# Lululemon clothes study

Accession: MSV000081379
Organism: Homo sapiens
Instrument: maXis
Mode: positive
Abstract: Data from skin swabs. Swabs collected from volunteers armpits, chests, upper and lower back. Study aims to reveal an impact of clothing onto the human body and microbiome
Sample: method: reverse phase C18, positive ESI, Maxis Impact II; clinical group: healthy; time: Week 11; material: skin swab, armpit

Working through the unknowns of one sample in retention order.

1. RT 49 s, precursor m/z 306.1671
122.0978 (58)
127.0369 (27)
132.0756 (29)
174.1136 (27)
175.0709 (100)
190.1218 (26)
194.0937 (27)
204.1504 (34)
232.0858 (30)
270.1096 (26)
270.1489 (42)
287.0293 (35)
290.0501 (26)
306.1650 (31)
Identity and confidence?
Best ion formula, uncertain: C12H24N3O6+. A better scan would help confirm this. Confidence 0.76.
Peak formulas, by exact mass: 306.1650 precursor; 194.0937 C9H12N3O2+ loss of C3H12O4; 175.0709 C6H11N2O4+ loss of C6H13NO2; 174.1136 C8H16NO3+ loss of C4H8N2O3; 132.0756 C4H10N3O2+ loss of C8H14O4; 122.0978 C8H12N+ loss of C4H12N2O6
Structure candidates for C12H23N3O6 [M+H]+, most likely first: 0.13 Leu-Ser-Ser, CC(C)CC(N)C(=O)NC(CO)C(=O)NC(CO)C(=O)O; 0.10 Ser-Ser-Ile, CCC(C)C(NC(=O)C(CO)NC(=O)C(N)CO)C(=O)O; 0.10 Ser-Ser-Leu, CC(C)CC(NC(=O)C(CO)NC(=O)C(N)CO)C(=O)O; 0.03 Ser-Leu-Ser, CC(C)CC(NC(=O)C(N)CO)C(=O)NC(CO)C(=O)O; 0.64 not listed

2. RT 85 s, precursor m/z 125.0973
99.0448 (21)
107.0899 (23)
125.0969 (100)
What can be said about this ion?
Ion formula C8H13O+; adduct and structure open. A better scan would help confirm this.

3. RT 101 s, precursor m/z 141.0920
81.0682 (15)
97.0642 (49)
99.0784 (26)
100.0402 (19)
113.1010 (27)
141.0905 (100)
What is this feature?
Best ion formula, uncertain: C8H13O2+.

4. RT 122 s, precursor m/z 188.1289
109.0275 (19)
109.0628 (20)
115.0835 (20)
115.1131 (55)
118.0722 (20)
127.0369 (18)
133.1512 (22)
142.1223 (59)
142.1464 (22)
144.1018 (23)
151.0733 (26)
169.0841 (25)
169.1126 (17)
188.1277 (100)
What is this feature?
C9H18NO3+; most likely C9H17NO3 as [M+H]+. No structure assigned.

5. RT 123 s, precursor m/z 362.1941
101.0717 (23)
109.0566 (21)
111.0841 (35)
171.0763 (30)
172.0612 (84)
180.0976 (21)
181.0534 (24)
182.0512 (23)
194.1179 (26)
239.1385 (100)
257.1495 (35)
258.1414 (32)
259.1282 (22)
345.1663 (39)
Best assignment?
Losses from the precursor: NH3 to 345.1663. Fragments with one fitting formula: 101.0717 C4H9N2O+.

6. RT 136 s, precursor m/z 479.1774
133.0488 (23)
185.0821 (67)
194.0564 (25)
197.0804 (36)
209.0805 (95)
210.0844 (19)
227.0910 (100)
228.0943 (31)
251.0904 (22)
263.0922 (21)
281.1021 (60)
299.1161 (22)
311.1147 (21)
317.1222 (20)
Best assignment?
Likely Kelampayoside A, COc1cc(OC2OC(COC3OCC(O)(CO)C3O)C(O)C(O)C2O)cc(OC)c1OC or a close isomer (C20H30O13, [M+H]+). Likely class: Organooxygen compounds. Confidence 0.86.
Peak formulas, by exact mass: 317.1222 C14H21O8+ loss of C6H10O5; 311.1147 C15H19O7+ loss of C5H12O6; 299.1161 C14H19O7+ loss of C6H12O6; 281.1021 C14H17O6+ loss of C6H14O7; 263.0922 C14H15O5+; 251.0904 C13H15O5+; 227.0910 C11H15O5+; 209.0805 C11H13O4+; 197.0804 C10H13O4+; 185.0821 C9H13O4+; 133.0488 C5H9O4+
Structure candidates for C20H30O13 [M+H]+, most likely first: 0.24 Kelampayoside A, COc1cc(OC2OC(COC3OCC(O)(CO)C3O)C(O)C(O)C2O)cc(OC)c1OC; 0.03 COc1cc(OC2OC(COC3OCC(O)C(O)C3O)C(O)C(O)C2O)cc(OC)c1OC; 0.73 not listed

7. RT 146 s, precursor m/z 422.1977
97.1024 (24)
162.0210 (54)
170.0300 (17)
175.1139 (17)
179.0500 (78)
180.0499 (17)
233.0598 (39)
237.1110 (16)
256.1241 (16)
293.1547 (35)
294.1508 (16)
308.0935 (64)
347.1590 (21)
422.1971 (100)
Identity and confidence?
Losses from the precursor: C5H7NO3 to 293.1547. Fragments with one fitting formula: 97.1024 C7H13+.

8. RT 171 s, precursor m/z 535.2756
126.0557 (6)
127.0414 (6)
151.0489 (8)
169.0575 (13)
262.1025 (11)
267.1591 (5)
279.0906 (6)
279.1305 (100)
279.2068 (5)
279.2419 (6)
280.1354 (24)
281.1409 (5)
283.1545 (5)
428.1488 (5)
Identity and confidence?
Best ion formula, uncertain: C24H40N4NaO8+. A better scan would help confirm this. Confidence 0.76.
Peak formulas, by exact mass: 126.0557 C6H8NO2+

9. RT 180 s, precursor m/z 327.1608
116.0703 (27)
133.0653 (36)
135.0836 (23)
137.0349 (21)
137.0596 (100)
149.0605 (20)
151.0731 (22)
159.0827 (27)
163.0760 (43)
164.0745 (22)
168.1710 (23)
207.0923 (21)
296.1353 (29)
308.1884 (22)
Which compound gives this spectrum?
Fragments with one fitting formula: 116.0703 C5H10NO2+.

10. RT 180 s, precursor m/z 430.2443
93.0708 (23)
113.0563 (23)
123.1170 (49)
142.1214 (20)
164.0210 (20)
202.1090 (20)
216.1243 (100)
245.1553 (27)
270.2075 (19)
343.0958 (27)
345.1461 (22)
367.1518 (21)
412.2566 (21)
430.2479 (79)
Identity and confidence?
Likely COC(=O)CCC(=O)OCCN1C(C)(C)CC(OC(=O)CCC(=O)OC)CC1(C)C (C21H35NO8, [M+H]+). A better scan would help confirm this. Confidence 0.73.
Peak formulas, by exact mass: 430.2479 precursor; 270.2075 C15H28NO3+ loss of C6H8O5; 216.1243 C10H18NO4+; 202.1090 C9H16NO4+; 164.0210 C4H6NO6+; 142.1214 C8H16NO+; 123.1170 C9H15+; 93.0708 C7H9+
Structure candidates for C21H35NO8 [M+H]+, most likely first: 0.73 COC(=O)CCC(=O)OCCN1C(C)(C)CC(OC(=O)CCC(=O)OC)CC1(C)C; 0.27 not listed

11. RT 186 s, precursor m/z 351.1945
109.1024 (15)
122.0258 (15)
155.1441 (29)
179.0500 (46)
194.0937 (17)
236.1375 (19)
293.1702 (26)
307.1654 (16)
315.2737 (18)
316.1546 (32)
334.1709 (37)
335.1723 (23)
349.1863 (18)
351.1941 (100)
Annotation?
Ranked ion formulas (unconfirmed): C18H28ClN4O+ (78% of fragment height). Losses from the precursor: NH3 to 334.1709. Fragments with one fitting formula: 109.1024 C8H13+.

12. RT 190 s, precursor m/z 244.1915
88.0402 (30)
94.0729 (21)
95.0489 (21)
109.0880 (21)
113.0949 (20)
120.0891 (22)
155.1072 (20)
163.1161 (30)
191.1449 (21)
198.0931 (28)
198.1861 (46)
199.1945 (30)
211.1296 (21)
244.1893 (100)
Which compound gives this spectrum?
Best ion formula, uncertain: C13H26NO3+. Much of the strong signal is not assigned to this ion.

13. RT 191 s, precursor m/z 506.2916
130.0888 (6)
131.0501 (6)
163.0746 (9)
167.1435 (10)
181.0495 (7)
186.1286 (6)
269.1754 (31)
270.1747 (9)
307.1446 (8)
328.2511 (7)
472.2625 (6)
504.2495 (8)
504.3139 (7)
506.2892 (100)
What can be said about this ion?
Not annotated.

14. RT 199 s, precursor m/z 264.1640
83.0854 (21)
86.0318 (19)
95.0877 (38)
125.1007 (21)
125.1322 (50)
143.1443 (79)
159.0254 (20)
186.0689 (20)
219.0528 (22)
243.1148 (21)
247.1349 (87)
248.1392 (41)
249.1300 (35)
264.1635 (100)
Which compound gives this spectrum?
Ranked ion formulas (unconfirmed): C12H26NO3S+ (41% of fragment height). Fragments with one fitting formula: 125.1322 C9H17+, 83.0854 C6H11+.

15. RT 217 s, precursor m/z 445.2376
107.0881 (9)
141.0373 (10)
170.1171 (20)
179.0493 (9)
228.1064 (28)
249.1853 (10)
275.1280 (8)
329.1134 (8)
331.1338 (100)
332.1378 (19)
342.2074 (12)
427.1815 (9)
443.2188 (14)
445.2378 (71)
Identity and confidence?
Ranked ion formulas (unconfirmed): C21H37N2O6S+ (84% of fragment height).
